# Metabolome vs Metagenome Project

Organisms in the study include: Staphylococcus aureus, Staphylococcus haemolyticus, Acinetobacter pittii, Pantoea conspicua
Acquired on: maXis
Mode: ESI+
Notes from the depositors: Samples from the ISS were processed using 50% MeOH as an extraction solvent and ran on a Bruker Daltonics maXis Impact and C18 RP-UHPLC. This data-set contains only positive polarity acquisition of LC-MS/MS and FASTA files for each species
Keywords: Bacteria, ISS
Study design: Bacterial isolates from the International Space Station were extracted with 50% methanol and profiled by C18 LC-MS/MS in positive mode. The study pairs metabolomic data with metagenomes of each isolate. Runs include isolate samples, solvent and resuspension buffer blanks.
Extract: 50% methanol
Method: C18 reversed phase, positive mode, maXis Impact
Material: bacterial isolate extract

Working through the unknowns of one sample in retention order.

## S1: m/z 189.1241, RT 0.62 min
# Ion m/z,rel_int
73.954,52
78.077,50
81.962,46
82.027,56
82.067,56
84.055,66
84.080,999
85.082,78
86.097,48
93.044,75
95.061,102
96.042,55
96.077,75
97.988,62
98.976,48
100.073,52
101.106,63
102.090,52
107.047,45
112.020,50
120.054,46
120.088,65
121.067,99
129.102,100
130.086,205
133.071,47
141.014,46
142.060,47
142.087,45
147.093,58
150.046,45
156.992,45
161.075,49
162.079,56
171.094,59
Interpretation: Tentatively N-alpha-acetyllysine, CC(=O)NC(CCCCN)C(=O)O (C8H16N2O3, [M+H]+). Class: Carboxylic acids and derivatives.
Structure candidates for C8H16N2O3 [M+H]+, most likely first: N-alpha-acetyllysine, CC(=O)NC(CCCCN)C(=O)O, p=58%; none of these, p=42%
Assigned peaks: 84.080 C5H10N+ (loss of C3H7NO3); 86.097 C5H12N+ (loss of C3H5NO3); 95.061 C5H7N2+ (loss of C3H10O3); 102.090 C5H12NO+ (loss of C3H5NO2); 129.102 C6H13N2O+ (loss of C2H4O2); 130.086 C6H12NO2+ (loss of C2H5NO); 142.087 C7H12NO2+ (loss of CH5NO)

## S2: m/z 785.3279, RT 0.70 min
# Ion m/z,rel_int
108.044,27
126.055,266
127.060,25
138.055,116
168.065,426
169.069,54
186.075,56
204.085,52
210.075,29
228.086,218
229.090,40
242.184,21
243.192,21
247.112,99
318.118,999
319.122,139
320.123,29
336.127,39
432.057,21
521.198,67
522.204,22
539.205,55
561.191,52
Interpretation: By mass alone: 138.055 C7H8NO2+, 126.055 C6H8NO2+.

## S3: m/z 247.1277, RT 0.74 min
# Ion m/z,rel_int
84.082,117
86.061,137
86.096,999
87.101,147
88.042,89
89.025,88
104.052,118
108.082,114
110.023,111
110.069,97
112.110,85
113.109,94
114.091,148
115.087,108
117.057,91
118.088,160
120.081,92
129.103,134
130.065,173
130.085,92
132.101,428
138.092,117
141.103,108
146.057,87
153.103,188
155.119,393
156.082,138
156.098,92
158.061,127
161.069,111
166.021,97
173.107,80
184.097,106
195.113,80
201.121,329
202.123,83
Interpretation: Ion formula C10H19N2O5+; adduct and structure open. This scan alone may not settle the call.

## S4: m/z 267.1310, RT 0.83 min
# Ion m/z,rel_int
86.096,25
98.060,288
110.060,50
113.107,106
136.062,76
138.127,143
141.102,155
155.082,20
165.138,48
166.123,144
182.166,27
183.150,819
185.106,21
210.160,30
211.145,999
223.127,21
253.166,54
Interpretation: By mass alone: 166.123 C10H16NO+, 138.127 C9H16N+, 113.107 C6H13N2+.

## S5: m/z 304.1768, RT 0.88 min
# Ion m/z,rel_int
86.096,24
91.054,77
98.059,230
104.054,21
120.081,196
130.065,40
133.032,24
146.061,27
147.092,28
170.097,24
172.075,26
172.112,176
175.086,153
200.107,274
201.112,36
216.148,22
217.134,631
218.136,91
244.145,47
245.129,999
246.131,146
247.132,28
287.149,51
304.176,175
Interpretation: [M+H]+ of C15H21N5O2; probably N=C(N)NCCCC1NC(=O)C(Cc2ccccc2)NC1=O or a near isomer. Class: Carboxylic acids and derivatives.
Structure candidates for C15H21N5O2 [M+H]+, most likely first: N=C(N)NCCCC1NC(=O)C(Cc2ccccc2)NC1=O, p=74%; none of these, p=26%
Assigned peaks: 91.054 C7H7+; 98.059 C5H8NO+; 120.081 C8H10N+ (loss of C7H12N4O2); 130.065 C9H8N+ (loss of C6H14N4O2); 172.112 C12H14N+ (loss of C3H8N4O2); 175.086 C10H11N2O+ (loss of C5H11N3O); 200.107 C13H14NO+ (loss of C2H8N4O); 217.134 C13H17N2O+ (loss of C2H5N3O); 244.145 C14H18N3O+ (loss of CH4N2O); 245.129 C14H17N2O2+ (loss of CH5N3); 287.149 C15H19N4O2+ (loss of NH3); 304.176 precursor

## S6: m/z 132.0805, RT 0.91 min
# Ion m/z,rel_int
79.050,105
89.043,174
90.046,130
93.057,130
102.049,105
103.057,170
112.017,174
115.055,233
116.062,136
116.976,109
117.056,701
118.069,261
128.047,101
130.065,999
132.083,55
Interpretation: Ion formula C9H10N+; adduct and structure open. May be an in-source fragment.

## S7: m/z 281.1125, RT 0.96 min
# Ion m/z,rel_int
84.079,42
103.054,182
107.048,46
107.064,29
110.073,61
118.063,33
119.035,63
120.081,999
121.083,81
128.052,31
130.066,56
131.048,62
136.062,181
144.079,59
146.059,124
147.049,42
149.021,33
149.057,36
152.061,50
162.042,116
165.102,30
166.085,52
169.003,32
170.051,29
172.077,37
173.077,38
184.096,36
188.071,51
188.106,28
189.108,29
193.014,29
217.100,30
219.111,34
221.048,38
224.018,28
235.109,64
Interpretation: Ion C13H17N2O5+, likely [M+H]+ of C13H16N2O5; structure open. Class: Carboxylic acids and derivatives.
Structure candidates for C13H16N2O5 [M+H]+, most likely first: H-phe-asp-oh, NC(Cc1ccccc1)C(=O)NC(CC(=O)O)C(=O)O, p=10%; beta-aspartyl-phenylalanine, NC(CC(=O)NC(Cc1ccccc1)C(=O)O)C(=O)O, p=9%; Asp-Phe, NC(CC(=O)O)C(=O)NC(Cc1ccccc1)C(=O)O, p=8%; O=C(O)NCCC(=O)NC(Cc1ccccc1)C(=O)O (in silico), p=5%; none of these, p=68%
Assigned peaks: 103.054 C8H7+ (loss of C5H10N2O5); 107.048 C7H7O+ (loss of C6H10N2O4); 120.081 C8H10N+ (loss of C5H7NO5); 131.048 C9H7O+ (loss of C4H10N2O4); 146.059 C9H8NO+ (loss of C4H9NO4); 162.042 C8H6N2O2+•; 166.085 C9H12NO2+ (loss of C4H5NO3); 188.071 C11H10NO2+ (loss of C2H7NO3)

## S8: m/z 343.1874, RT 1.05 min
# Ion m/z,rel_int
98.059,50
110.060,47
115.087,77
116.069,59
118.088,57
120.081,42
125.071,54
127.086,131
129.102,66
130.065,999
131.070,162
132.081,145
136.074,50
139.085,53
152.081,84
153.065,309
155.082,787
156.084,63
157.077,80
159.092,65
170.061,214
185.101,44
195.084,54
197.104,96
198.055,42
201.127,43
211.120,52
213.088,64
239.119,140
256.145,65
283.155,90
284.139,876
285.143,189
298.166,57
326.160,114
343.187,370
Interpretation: Tentatively NC(N)=NCCCC1NC(=O)C(Cc2c[nH]c3ccccc23)NC1=O or a related isomer (C17H22N6O2, [M+H]+). Class: Indoles and derivatives.
Structure candidates for C17H22N6O2 [M+H]+, most likely first: NC(N)=NCCCC1NC(=O)C(Cc2c[nH]c3ccccc23)NC1=O, p=52%; none of these, p=48%
Assigned peaks: 98.059 C5H8NO+; 110.060 C6H8NO+; 115.087 C5H11N2O+; 120.081 C8H10N+; 125.071 C6H9N2O+; 127.086 C6H11N2O+; 129.102 C6H13N2O+; 130.065 C9H8N+; 132.081 C9H10N+; 152.081 C7H10N3O+ (loss of C10H13N3O); 153.065 C7H9N2O2+ (loss of C10H14N4); 155.082 C7H11N2O2+ (loss of C10H12N4); 157.077 C10H9N2+ (loss of C7H14N4O2); 159.092 C10H11N2+ (loss of C7H12N4O2); 197.104 C8H13N4O2+ (loss of C9H10N2); 198.055 C12H8NO2+ (loss of C5H15N5); 213.088 C10H9N6+ (loss of C7H14O2); 239.119 C15H15N2O+ (loss of C2H8N4O); 256.145 C15H18N3O+ (loss of C2H5N3O); 283.155 C16H19N4O+ (loss of CH4N2O); 284.139 C16H18N3O2+ (loss of CH5N3); 298.166 C16H20N5O+ (loss of CH3NO); 326.160 C17H20N5O2+ (loss of NH3); 343.187 precursor

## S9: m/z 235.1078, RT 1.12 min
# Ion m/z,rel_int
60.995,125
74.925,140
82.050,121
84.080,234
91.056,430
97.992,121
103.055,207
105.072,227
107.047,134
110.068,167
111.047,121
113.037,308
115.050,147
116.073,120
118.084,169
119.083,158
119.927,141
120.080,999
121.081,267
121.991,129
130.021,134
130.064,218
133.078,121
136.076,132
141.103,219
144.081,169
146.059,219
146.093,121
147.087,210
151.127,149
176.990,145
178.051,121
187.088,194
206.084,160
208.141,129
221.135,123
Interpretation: Ion C12H15N2O3+, likely [M+H]+ of C12H14N2O3; structure open. Some main peaks are unassigned, so the spectrum may be mixed.

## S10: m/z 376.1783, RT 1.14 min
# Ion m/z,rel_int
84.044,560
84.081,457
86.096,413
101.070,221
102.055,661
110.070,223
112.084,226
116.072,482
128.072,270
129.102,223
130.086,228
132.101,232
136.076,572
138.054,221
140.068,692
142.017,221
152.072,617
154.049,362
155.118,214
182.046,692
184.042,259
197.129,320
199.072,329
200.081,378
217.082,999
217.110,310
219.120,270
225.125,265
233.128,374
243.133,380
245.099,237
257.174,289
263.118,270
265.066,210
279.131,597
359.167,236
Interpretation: By mass alone: 155.118 C8H15N2O+, 136.076 C8H10NO+, 102.055 C4H8NO2+, 86.096 C5H12N+, 84.081 C5H10N+, 84.044 C4H6NO+. Commonly read as 136.076 (tyrosine immonium), 86.096 (leucine or isoleucine immonium), 84.081 (lysine or pipecolate immonium), though other structures fit.

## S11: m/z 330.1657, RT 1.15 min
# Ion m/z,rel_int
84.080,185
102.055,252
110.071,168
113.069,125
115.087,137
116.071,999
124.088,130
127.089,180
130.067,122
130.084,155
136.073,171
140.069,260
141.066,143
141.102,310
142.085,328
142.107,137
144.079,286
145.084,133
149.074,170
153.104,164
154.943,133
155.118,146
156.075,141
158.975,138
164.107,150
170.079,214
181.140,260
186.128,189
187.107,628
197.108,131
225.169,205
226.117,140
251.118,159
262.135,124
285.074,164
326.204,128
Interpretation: By mass alone: 155.118 C8H15N2O+, 116.071 C5H10NO2+, 115.087 C5H11N2O+, 102.055 C4H8NO2+, 84.080 C5H10N+. Commonly read as 84.080 (lysine or pipecolate immonium), though other structures fit.

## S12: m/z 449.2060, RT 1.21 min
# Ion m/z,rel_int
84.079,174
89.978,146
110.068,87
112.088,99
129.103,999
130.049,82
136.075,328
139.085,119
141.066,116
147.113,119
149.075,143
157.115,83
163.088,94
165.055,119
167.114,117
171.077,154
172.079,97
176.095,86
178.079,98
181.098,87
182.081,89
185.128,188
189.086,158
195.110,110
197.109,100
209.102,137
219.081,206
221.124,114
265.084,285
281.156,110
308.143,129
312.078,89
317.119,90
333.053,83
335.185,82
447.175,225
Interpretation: Tentative composition C18H33N4O7S+. This scan alone may not settle the call.
Assigned peaks: 129.103 C6H13N2O+; 130.049 C5H8NO3+; 136.075 C8H10NO+; 141.066 C6H9N2O2+; 147.113 C6H15N2O2+; 165.055 C9H9O3+; 167.114 C4H15N4O3+; 171.077 C7H11N2O3+; 172.079 C8H14NOS+; 181.098 C9H13N2O2+; 182.081 C9H12NO3+; 185.128 C9H17N2O2+; 189.086 C7H13N2O4+; 209.102 C8H17O6+; 219.081 C16H11O+; 221.124 C7H17N4O4+; 265.084 C9H17N2O5S+ (loss of C9H16N2O2); 281.156 C16H25O2S+ (loss of C2H8N4O5)

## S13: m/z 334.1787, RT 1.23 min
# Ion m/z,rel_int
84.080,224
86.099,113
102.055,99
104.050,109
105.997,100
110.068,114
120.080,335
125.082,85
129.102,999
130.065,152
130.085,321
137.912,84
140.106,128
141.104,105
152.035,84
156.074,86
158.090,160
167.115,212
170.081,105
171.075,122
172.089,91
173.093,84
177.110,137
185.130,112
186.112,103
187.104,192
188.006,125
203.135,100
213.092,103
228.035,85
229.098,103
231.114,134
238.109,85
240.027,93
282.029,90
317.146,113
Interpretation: Ion C14H28N3O4S+, likely [M+H]+ of C14H27N3O4S; structure open. This scan alone may not settle the call.
Assigned peaks: 102.055 C4H8NO2+; 104.050 C7H6N+; 120.080 C8H10N+; 129.102 C6H13N2O+; 130.065 C9H8N+; 152.035 C7H6NO3+ (loss of C7H22N2OS); 170.081 C8H12NO3+ (loss of C6H16N2OS); 171.075 C7H11N2O3+ (loss of C7H17NOS); 173.093 C7H13N2O3+ (loss of C7H15NOS); 186.112 C9H16NO3+ (loss of C5H12N2OS); 213.092 C9H15N3OS+•

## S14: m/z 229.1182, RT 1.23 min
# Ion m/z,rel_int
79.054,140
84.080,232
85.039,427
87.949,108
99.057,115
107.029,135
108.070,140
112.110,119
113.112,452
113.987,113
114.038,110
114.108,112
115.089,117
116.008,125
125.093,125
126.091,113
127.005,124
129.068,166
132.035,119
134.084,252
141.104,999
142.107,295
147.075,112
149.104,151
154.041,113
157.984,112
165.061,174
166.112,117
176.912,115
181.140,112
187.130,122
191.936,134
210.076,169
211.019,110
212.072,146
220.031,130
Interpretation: Tentative composition C10H17N2O4+. This scan alone may not settle the call. Some main peaks are unassigned, so the spectrum may be mixed.

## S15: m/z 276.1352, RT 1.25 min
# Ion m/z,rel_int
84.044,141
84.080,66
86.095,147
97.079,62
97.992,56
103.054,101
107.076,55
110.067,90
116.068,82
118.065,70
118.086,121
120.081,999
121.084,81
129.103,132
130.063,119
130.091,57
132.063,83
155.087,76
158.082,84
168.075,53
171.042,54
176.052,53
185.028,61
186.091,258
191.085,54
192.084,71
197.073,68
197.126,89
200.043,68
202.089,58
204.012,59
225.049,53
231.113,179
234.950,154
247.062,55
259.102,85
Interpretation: Tentatively Cyclo(S-Phe-S-Gln), NC(=O)CCC1NC(=O)C(Cc2ccccc2)NC1=O or a related isomer (C14H17N3O3, [M+H]+). Class: Carboxylic acids and derivatives. This scan alone may not settle the call.
Structure candidates for C14H17N3O3 [M+H]+, most likely first: Cyclo(S-Phe-S-Gln), NC(=O)CCC1NC(=O)C(Cc2ccccc2)NC1=O, p=52%; none of these, p=48%
Assigned peaks: 84.044 C4H6NO+ (loss of C10H12N2O2); 84.080 C5H10N+ (loss of C9H8N2O3); 103.054 C8H7+ (loss of C6H11N3O3); 118.065 C8H8N+ (loss of C6H10N2O3); 118.086 C5H12NO2+ (loss of C9H6N2O); 120.081 C8H10N+ (loss of C6H8N2O3); 158.082 C7H12NO3+ (loss of C7H6N2); 186.091 C12H12NO+ (loss of C2H6N2O2); 231.113 C13H15N2O2+ (loss of CH3NO)

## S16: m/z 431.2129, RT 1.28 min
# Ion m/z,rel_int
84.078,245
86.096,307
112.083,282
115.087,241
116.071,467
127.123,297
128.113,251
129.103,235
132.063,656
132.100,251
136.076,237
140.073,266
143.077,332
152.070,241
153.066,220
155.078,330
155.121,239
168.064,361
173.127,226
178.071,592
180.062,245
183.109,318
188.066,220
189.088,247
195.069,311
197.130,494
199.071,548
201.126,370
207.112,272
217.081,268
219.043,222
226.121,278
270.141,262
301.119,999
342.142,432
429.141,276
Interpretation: By mass alone: 136.076 C8H10NO+, 129.103 C6H13N2O+, 127.123 C7H15N2+, 116.071 C5H10NO2+, 115.087 C5H11N2O+, 86.096 C5H12N+. Commonly read as 136.076 (tyrosine immonium), 86.096 (leucine or isoleucine immonium), though other structures fit.
